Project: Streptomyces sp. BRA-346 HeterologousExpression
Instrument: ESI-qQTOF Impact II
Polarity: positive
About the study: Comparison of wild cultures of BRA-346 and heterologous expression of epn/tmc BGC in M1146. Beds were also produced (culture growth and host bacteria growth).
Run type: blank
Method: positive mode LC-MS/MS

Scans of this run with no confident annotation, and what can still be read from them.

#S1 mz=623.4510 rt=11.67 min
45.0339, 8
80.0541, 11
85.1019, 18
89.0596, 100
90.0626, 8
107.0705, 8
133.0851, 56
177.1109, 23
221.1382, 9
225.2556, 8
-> Unknown.

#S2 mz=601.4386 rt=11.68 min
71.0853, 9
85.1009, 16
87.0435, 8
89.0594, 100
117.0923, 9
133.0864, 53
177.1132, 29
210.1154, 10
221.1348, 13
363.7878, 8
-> Not annotated.

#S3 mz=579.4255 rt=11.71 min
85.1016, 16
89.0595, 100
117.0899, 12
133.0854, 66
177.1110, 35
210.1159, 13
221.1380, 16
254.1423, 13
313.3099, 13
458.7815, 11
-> Unassigned.

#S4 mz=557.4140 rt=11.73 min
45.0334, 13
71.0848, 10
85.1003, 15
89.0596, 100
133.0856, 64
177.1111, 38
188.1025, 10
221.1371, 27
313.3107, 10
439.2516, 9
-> Unassigned.

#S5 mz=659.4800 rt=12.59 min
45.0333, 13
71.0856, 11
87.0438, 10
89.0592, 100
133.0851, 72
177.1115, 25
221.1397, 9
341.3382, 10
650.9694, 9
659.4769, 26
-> Unassigned.

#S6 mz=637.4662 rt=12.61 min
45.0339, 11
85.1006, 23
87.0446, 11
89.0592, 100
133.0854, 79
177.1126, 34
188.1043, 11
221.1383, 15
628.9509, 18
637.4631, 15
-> Ranked ion formulas (unconfirmed): C37H65O8+ (score 0.44, explains 73%).

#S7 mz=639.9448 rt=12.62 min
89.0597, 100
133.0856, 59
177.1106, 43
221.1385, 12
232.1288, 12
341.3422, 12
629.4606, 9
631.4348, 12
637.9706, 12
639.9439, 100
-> Unknown.

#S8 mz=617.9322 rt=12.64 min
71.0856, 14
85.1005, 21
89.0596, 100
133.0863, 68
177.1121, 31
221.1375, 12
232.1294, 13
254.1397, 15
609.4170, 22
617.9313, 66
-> No confident match or formula.
